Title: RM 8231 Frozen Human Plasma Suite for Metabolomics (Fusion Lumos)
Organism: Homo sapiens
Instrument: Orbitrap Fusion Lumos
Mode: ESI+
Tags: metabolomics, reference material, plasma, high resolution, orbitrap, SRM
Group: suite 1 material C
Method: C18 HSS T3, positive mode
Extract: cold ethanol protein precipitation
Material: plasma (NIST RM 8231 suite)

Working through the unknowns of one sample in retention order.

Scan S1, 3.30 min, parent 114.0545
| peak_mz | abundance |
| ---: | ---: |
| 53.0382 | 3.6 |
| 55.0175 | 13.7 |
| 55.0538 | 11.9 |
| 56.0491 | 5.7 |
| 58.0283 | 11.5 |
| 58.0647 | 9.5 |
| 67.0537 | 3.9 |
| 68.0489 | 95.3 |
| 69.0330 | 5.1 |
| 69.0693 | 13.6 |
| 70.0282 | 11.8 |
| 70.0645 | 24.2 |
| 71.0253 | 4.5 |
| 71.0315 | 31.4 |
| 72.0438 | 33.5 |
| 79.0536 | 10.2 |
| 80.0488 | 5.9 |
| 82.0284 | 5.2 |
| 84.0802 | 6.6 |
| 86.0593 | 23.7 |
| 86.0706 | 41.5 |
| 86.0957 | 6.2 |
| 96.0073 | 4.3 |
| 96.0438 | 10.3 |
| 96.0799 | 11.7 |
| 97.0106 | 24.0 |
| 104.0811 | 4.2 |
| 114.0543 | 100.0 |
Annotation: Likely formula C5H7NO2 ([M+H]+, ion C5H8NO2+).
Annotated peaks: 55.0175 C3H3O+; 55.0538 C4H7+; 56.0491 C3H6N+; 58.0283 C2H4NO+; 58.0647 C3H8N+; 68.0489 C4H6N+; 69.0330 C4H5O+; 70.0282 C3H4NO+; 70.0645 C4H8N+; 72.0438 C3H6NO+; 82.0284 C4H4NO+; 86.0593 C4H8NO+; 96.0438 C5H6NO+; 114.0543 C5H8NO2+ precursor

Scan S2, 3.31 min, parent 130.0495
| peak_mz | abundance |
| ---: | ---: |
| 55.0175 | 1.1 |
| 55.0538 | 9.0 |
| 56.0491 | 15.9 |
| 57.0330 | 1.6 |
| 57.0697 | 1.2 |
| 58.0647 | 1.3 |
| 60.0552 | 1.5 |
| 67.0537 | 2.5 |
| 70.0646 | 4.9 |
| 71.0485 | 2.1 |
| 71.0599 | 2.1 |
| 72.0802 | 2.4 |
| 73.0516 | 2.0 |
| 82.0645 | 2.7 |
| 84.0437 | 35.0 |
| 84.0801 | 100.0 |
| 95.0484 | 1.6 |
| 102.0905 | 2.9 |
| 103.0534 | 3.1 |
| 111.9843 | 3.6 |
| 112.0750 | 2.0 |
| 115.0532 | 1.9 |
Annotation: Likely formula C5H7NO3 ([M+H]+, ion C5H8NO3+). Some main peaks are unassigned, so the spectrum may be mixed.

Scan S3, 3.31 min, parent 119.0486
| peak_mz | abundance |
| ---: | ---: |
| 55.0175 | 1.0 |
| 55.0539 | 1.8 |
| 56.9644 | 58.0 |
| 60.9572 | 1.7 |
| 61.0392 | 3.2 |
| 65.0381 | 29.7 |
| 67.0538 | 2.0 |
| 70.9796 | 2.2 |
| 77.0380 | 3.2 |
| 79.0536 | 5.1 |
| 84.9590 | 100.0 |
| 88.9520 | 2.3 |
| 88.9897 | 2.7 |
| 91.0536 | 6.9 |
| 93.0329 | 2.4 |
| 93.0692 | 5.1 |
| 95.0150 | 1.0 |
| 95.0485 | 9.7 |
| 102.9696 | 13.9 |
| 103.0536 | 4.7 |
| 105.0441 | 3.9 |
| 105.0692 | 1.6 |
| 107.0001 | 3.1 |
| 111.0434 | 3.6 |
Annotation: Ion formula C8H7O+; adduct and structure open. Some main peaks are unassigned, so the spectrum may be mixed.

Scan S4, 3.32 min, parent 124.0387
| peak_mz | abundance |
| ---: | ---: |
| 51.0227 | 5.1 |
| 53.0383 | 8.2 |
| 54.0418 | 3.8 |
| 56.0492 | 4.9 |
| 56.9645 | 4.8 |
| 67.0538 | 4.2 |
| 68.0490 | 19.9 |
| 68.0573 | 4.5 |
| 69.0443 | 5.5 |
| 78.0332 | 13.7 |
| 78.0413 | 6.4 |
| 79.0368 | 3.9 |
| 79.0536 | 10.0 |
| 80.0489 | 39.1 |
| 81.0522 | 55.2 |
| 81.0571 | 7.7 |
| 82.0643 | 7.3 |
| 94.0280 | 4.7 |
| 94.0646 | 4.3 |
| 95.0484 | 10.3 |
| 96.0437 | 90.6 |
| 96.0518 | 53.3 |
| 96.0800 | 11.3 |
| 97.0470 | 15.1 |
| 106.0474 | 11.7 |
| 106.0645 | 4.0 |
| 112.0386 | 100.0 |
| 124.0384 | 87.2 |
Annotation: Likely formula C6H5NO2 ([M+H]+, ion C6H6NO2+).
Annotated peaks: 51.0227 C4H3+; 53.0383 C4H5+; 68.0490 C4H6N+; 78.0332 C5H4N+; 80.0489 C5H6N+; 94.0280 C5H4NO+; 96.0437 C5H6NO+; 124.0384 C6H6NO2+ precursor

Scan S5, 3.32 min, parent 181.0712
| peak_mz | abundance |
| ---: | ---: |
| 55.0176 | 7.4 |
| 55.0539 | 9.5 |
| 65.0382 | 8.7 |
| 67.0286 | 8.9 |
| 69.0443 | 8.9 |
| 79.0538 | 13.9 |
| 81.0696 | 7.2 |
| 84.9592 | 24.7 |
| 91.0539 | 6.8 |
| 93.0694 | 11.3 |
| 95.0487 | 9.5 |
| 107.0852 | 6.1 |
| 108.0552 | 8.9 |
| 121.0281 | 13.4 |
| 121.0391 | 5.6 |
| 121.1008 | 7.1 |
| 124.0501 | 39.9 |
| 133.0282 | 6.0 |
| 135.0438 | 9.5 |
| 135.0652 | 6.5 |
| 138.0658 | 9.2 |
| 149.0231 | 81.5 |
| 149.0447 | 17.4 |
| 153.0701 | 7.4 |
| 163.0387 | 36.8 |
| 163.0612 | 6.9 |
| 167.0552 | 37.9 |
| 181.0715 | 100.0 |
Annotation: Likely formula C7H8N4O2 ([M+H]+, ion C7H9N4O2+).

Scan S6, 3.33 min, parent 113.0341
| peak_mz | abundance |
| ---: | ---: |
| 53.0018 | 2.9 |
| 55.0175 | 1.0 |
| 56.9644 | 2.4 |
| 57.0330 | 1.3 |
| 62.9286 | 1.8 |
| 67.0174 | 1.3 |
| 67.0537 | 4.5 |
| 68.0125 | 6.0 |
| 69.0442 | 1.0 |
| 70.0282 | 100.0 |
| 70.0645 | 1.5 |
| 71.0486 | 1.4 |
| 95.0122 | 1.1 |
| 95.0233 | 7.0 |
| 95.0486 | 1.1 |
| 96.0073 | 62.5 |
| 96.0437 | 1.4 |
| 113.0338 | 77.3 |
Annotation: [M+H]+ of C4H4N2O2; best candidate, uncertain: Uracil, O=c1cc[nH]c(=O)[nH]1. Likely class: Diazines.
Annotated peaks: 68.0125 C3H2NO+; 70.0282 C3H4NO+; 95.0233 C4H3N2O+; 96.0073 C4H2NO2+; 113.0338 C4H5N2O2+ precursor
Possible structures for C4H4N2O2 [M+H]+ (probability): Uracil, O=c1cc[nH]c(=O)[nH]1, p=0.61; not listed, p=0.39

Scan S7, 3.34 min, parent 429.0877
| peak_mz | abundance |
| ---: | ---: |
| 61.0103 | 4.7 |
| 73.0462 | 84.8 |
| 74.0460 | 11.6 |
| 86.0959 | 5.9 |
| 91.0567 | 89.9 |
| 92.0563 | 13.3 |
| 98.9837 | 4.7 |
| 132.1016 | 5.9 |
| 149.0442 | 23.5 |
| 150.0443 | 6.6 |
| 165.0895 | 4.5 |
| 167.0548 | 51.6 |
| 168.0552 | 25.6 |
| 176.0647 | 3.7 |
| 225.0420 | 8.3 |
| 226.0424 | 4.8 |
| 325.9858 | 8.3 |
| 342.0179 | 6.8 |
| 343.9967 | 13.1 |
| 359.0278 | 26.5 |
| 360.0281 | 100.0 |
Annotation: Likely siloxane background ion. A better scan would help confirm this.

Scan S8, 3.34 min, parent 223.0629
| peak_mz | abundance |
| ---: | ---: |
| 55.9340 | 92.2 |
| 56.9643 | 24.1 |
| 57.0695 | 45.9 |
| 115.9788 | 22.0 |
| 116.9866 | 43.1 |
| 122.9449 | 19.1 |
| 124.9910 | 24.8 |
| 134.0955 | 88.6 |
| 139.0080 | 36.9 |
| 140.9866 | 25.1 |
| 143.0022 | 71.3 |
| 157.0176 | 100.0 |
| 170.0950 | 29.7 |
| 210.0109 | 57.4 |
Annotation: Probably not a sample metabolite as such: iron adduct ion, FeC8H15N4+.
